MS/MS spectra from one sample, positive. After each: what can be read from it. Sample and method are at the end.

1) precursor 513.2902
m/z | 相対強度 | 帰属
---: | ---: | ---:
59.050 | 0.28 | C3H7O+
131.070 | 0.27 | C6H11O3+
138.053 | 0.22 | C5H9NNaO2+
256.130 | 0.23 | C14H19NNaO2+
302.135 | 0.47 | C15H21NNaO4+
327.174 | 1.00 | C24H23O+
369.217 | 0.28 | C22H29N2O3+
415.220 | 0.63 | C21H32N2NaO5+ (loss of C6H10O)
416.223 | 0.18 | 
468.271 | 0.21 | C26H39NNaO5+ (loss of CH3NO)
Assignment: Best ion formula, uncertain: C27H42N2NaO6+. Another ion of the same compound would help confirm this. Observed at 279 s.

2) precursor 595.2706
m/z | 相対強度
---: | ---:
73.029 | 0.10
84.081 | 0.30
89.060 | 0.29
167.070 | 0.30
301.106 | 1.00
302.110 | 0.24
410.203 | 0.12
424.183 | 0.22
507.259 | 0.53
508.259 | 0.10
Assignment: By mass alone: 89.060 C4H9O2+, 84.081 C5H10N+, 73.029 C3H5O2+. Possible markers: 89.060 (polyethylene glycol unit), 84.081 (lysine or pipecolate immonium). Formula: undetermined. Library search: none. Observed at 280 s.

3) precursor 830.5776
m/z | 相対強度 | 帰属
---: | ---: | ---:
243.138 | 0.27 | C16H19O2+
307.242 | 0.23 | C23H31+
335.237 | 0.24 | C24H31O+
353.248 | 1.00 | C24H33O2+
371.258 | 0.55 | C24H35O3+
389.269 | 0.75 | C24H37O4+
407.278 | 0.94 | C24H39O5+
408.278 | 0.07 | 
427.245 | 0.42 | 
826.385 | 0.07 | 
Assignment: Tentatively 3-Dehydrocholic acid, CC(CCC(=O)O)C1CCC2C3C(O)CC4CC(=O)CCC4(C)C3CC(O)C12C or a related isomer (C24H38O5, [2M+NH4]+). Another ion of the same compound would help confirm this. Observed at 279 s.

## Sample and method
Source: Homo sapiens
MS platform: Q Exactive
Preparation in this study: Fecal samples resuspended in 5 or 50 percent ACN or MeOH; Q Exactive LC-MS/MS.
Extract: 50% methanol
Material: feces
Data set: Fecal characterization test dataset
Tags: feces
